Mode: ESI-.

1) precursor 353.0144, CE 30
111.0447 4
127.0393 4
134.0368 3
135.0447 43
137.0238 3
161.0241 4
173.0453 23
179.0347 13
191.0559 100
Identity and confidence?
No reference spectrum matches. Formula candidates: C15H13O6S2-, score 0.26. The spectrum may be mixed. Elutes at 3.2 min.

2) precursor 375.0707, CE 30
134.0365 32 C8H6O2-•
135.0440 59 C8H7O2-
157.0259 100 C8H6NaO2-
179.0354 44 C9H7O4- caffeate
201.0179 98
Annotation?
Likely Chlorogenic Acid, O=C(C=Cc1ccc(O)c(O)c1)OC1CC(O)(C(=O)O)CC(O)C1O (C16H18O9, [M+Na-2H]-). Class: Cinnamic acids and derivatives. This ion alone may not settle the call. (p = 0.80). Elutes at 3.2 min.

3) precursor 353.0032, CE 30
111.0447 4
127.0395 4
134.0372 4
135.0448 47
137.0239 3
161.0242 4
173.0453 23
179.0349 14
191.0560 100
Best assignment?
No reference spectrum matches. Formula candidates: C10H14N2O6PS2-, score 0.43. The spectrum may be mixed. Elutes at 3.3 min.

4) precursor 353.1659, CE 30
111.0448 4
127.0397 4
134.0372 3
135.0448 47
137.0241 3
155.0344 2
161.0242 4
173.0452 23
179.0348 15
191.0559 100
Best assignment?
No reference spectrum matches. Formula candidates: C15H29O7S-, score 0.26. The spectrum may be mixed. Elutes at 3.3 min.

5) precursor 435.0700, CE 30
135.0452 11 C8H7O2-
173.0451 40 C7H9O5-
179.0339 27 C9H7O4-
191.0558 100 C7H11O6-
Annotation?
Ion formula probably C17H20ClO11-. This ion alone may not settle the call. (p = 0.72). Elutes at 3.3 min.

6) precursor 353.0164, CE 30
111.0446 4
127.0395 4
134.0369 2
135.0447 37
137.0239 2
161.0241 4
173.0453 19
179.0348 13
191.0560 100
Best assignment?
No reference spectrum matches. Formula candidates: C15H13O6S2-, score 0.93. The first would be C15H14O6S2 as [M-H]-. If C15H13O6S2-: fragment formulas: 179.0348 C9H7O4-, 135.0447 C8H7O2-. The spectrum may be mixed. Elutes at 3.4 min.

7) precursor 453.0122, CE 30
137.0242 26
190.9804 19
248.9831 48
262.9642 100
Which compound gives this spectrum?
Reads as inorganic or metal-containing ion. A better scan would help confirm this. (p = 0.78). Elutes at 3.4 min.

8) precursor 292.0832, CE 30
111.0327 100 C5H5NO2-•
147.0440 93 C9H7O2-
164.0715 88 C9H10NO2-
184.0769 64 C12H10NO-
Which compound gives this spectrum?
Ion C14H14NO6-, likely [M-H]- of C14H15NO6; structure open. Class: Carboxylic acids and derivatives. (p = 0.73). Elutes at 3.5 min.
Structure candidates for C14H15NO6 [M-H]-, most likely first: 9% O=C(CCC(=O)C(=O)O)NC(Cc1ccccc1)C(=O)O (in silico) | 7% O=C(O)CCC(=O)C(=O)NC(Cc1ccccc1)C(=O)O (in silico) | 84% other

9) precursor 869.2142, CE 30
173.0480 7
191.0573 13
305.0710 13 C8H17O12-
335.0803 9
339.0492 5 C18H11O7-
353.0867 27 C16H17O9-
471.1220 6
515.1185 10 C25H23O12-
689.1712 9 C32H33O17-
695.1602 5 C34H31O16-
707.1846 14 C32H35O18-
869.2148 100 precursor
Which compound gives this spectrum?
Ion formula probably C41H41O21-. (p = 0.73). Elutes at 3.6 min.

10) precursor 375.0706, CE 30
134.0389 30
135.0447 100 C8H7O2-
161.0223 44 C7H6NaO3-
166.0289 46
179.0344 45 C9H7O4- caffeate
201.0182 73
What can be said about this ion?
Likely Chlorogenic Acid, O=C(C=Cc1ccc(O)c(O)c1)OC1CC(O)(C(=O)O)CC(O)C1O (C16H18O9, [M+Na-2H]-). Class: Cinnamic acids and derivatives. This ion alone may not settle the call. (p = 0.80). Elutes at 3.6 min.

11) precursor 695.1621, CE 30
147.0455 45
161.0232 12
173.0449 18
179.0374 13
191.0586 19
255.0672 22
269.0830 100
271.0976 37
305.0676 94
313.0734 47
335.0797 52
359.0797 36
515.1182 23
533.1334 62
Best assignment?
The ion is C34H31O16-. A better scan would help confirm this. Elutes at 3.6 min.

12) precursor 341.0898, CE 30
135.0440 28 C8H7O2-
137.0235 100 C7H5O3-
138.9693 11
241.0030 18
341.0898 50 precursor
Which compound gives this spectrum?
Ion formula probably C15H17O9-. A better scan would help confirm this. (p = 0.79). Elutes at 3.6 min.

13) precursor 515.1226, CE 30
135.0444 18 C8H7O2-
161.0231 100
173.0459 75 C7H9O5-
179.0351 81 C9H7O4-
191.0560 90 C7H11O6-
281.0453 20 C16H9O5-
297.0753 27 C17H13O5-
323.0556 34 C18H11O6-
323.0756 9 C15H15O8-
341.0652 34 C18H13O7-
471.1504 36
Identity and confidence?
The ion is C25H23O12-. Class: Organooxygen compounds. Possibly formed in the source. (p = 0.99). Elutes at 3.6 min.

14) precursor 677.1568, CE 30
179.0344 40 C9H7O4-
191.0576 30
248.9845 17
323.0782 24 C15H15O8-
325.0730 19 C18H13O6-
327.0312 16
328.0360 19
341.0891 21 C15H17O9-
353.0876 63 C16H17O9-
359.0574 28 C21H11O6-
360.0621 38 C21H12O6-•
403.0501 22 C15H15O13-
404.0508 49
515.1396 100 C22H27O14-
Best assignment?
Ion formula probably C27H33O20-. (p = 0.74). Elutes at 3.7 min.

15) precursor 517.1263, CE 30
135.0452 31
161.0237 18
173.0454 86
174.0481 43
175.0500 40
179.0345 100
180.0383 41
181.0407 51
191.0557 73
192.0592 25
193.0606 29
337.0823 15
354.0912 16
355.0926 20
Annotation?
Isochlorogenic acid A, O=C(C=Cc1ccc(O)c(O)c1)OC1CC(O)(C(=O)O)CC(OC(=O)C=Cc2ccc(O)c(O)c2)C1O or a close isomer (C25H24O12, [M-H]-). The selected precursor is its M+2 isotope peak. (p = 0.91). Elutes at 3.8 min.

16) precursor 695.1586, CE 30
173.0446 34 C7H9O5-
179.0356 47 C9H7O4-
191.0564 64 C7H11O6-
229.0140 25
271.0900 18
295.0628 21
339.0518 85 C18H11O7-
340.0546 99
341.0568 100 C7H17O15-
353.0870 41 C16H17O9-
359.0769 38 C18H15O8-
489.1360 18 C31H21O6-
515.1180 19 C25H23O12-
533.1295 50 C25H25O13-
What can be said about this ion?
Ion C34H31O16-, likely [M-H]- of C34H32O16; structure open. Class: Organooxygen compounds. A better scan would help confirm this. (p = 0.91). Elutes at 3.8 min.
Structure candidates for C34H32O16 [M-H]-, most likely first: 8% O=C(C=Cc1ccc(O)c(O)c1)OC1C(O)CC(O)(C(=O)O)CC1OC(=O)C1C(c2ccc(O)c(O)c2)C(C(=O)O)C1c1ccc(O)c(O)c1 (in silico) | 5% O=C(C=Cc1ccc(O)c(O)c1)OC1CC(O)(C(=O)O)CC(O)C1OC(=O)C1C(c2ccc(O)c(O)c2)C(C(=O)O)C1c1ccc(O)c(O)c1 (in silico) | 87% other

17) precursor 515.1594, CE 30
135.0448 29 C8H7O2-
137.0240 3
155.0345 7 C7H7O4-
161.0240 14 C9H5O3-
173.0453 81 C7H9O5-
179.0348 100 C9H7O4-
191.0560 84 C7H11O6-
335.0775 9 C16H15O8-
353.0883 23 C16H17O9-
What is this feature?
Ion C26H27O11-, likely [M-H]- of C26H28O11; structure open. (p = 0.79) The spectrum may be mixed. Elutes at 3.8 min.

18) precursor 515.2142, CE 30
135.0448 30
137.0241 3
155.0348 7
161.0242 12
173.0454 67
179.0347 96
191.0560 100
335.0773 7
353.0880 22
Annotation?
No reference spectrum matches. Formula candidates: C24H35O12-, score 0.92. The first would be C24H36O12 as [M-H]-. If C24H35O12-: assigned ions: 353.0880 C16H17O9-, 191.0560 C7H11O6-, 179.0347 C9H7O4-, 173.0454 C7H9O5-, 161.0242 C9H5O3-, 155.0348 C7H7O4-, 135.0448 C8H7O2-. The spectrum may be mixed. Elutes at 3.8 min.

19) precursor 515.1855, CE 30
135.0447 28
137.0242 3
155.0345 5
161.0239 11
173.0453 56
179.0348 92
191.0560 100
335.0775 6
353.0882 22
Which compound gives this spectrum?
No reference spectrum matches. Formula candidates: C26H31N2O7S-, score 0.20. The spectrum may be mixed. Elutes at 3.8 min.

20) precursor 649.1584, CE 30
135.0447 7 C8H7O2-
161.0227 6
173.0454 28 C7H9O5-
179.0345 11 C9H7O4-
191.0561 100 C7H11O6-
192.0718 4
269.0822 42 C16H13O4-
295.0610 41 C17H11O5-
313.0730 20 C17H13O6-
353.0894 35
487.1273 70
515.1212 29 C25H23O12-
Best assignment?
Tentatively O=C(C=Cc1ccc(O)c(O)c1)OC1CC(O)(C(=O)O)CC(OC(=O)C=Cc2ccc(O)c(O)c2)C1OC(=O)Cc1ccc(O)cc1 or a related isomer (C33H30O14, [M-H]-). Class: Organooxygen compounds. (p = 0.51). Elutes at 3.8 min.

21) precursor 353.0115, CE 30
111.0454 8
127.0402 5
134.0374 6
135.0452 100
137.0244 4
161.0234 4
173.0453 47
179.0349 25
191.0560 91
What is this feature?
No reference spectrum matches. Formula candidates: C10H13N2O8S2-, score 0.09. By mass alone: 127.0402 C6H7O3-, 111.0454 C6H7O2-. The spectrum may be mixed. Elutes at 3.9 min.

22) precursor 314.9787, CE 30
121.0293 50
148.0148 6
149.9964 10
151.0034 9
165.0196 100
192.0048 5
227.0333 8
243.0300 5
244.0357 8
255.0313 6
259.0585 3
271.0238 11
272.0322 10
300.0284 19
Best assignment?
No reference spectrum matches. Formula candidates: C12H5F2O6S-, score 0.09. The spectrum may be mixed. Elutes at 4.1 min.

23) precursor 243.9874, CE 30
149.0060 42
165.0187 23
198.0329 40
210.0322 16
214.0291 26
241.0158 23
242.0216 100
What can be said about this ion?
Reads as multiply charged ion. This ion alone may not settle the call. (p = 0.90). Elutes at 4.2 min.

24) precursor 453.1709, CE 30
193.0485 11
203.0822 49 C11H11N2O2-
244.1545 30 C12H22NO4-
329.2252 13
373.2133 100 C21H29N2O4- (loss of SO3)
453.1716 20 precursor
Identity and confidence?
Ion C21H29N2O7S-, likely [M-H]- of C21H30N2O7S; structure open. (p = 0.84). Elutes at 4.4 min.
Structure candidates for C21H30N2O7S [M-H]-, most likely first: 13% O=C(CCCCCCCCCOS(=O)(=O)O)NC(Cc1c[nH]c2ccccc12)C(=O)O (in silico) | 5% CC(CCCCCCCC(=O)NC(Cc1c[nH]c2ccccc12)C(=O)O)OS(=O)(=O)O (in silico) | 82% other

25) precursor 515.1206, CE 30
135.0450 21 C8H7O2-
155.0357 4
161.0239 4 C9H5O3-
173.0457 75 C7H9O5-
179.0348 100 C9H7O4- caffeate
191.0561 97 C7H11O6- quinate
203.0331 3
353.0889 29 C16H17O9-
Annotation?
Likely 3,4-di-O-caffeoylquinic acid, O=C(C=Cc1ccc(O)c(O)c1)OC1CC(O)(C(=O)O)CC(O)C1OC(=O)C=Cc1ccc(O)c(O)c1 (C25H24O12, [M-H]-). Class: Organooxygen compounds. (p = 0.70). Elutes at 4.5 min.
Structure candidates for C25H24O12 [M-H]-, most likely first: 70% 3,4-di-O-caffeoylquinic acid, O=C(C=Cc1ccc(O)c(O)c1)OC1CC(O)(C(=O)O)CC(O)C1OC(=O)C=Cc1ccc(O)c(O)c1 | 5% Isochlorogenic acid A, O=C(C=Cc1ccc(O)c(O)c1)OC1CC(O)(C(=O)O)CC(OC(=O)C=Cc2ccc(O)c(O)c2)C1O | 25% other

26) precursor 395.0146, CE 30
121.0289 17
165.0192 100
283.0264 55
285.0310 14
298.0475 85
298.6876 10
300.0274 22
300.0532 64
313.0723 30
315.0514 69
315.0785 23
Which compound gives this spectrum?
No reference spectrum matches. Formula candidates: C13H16ClN2O6S2-, score 0.13. Elutes at 4.6 min.

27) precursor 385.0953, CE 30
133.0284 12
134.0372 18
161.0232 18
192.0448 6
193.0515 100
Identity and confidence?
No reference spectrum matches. Formula candidates: C21H13N4O4-, score 0.27. Elutes at 4.6 min.

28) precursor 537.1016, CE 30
161.0240 14 C9H5O3-
179.0336 26
201.0168 26 C9H6NaO4-
375.0707 100
Identity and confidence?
Likely 3,4-di-O-caffeoylquinic acid, O=C(C=Cc1ccc(O)c(O)c1)OC1CC(O)(C(=O)O)CC(O)C1OC(=O)C=Cc1ccc(O)c(O)c1 (C25H24O12, [M+Na-2H]-). Class: Organooxygen compounds. This ion alone may not settle the call. (p = 0.74). Elutes at 4.6 min.

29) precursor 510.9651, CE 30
313.0369 24
313.0700 7
415.9824 28 C16H9NaO10S-•
431.0059 100 C17H12NaO10S- (loss of SO3)
Annotation?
Ion formula probably C17H12NaO13S2-. This ion alone may not settle the call. (p = 0.66). Elutes at 4.7 min.

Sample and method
Organism: Ipomoea batatas
MS platform: Shimadzu LCMS-9030
Study design: Leaf metabolite profiles of four sweet potato cultivars grown in a randomized block trial in South Africa were compared by untargeted LC-MS. The aim was to find biochemical differences between cultivars.
Extract: 80% methanol
Material: leaves
Strain: Atacama
Method: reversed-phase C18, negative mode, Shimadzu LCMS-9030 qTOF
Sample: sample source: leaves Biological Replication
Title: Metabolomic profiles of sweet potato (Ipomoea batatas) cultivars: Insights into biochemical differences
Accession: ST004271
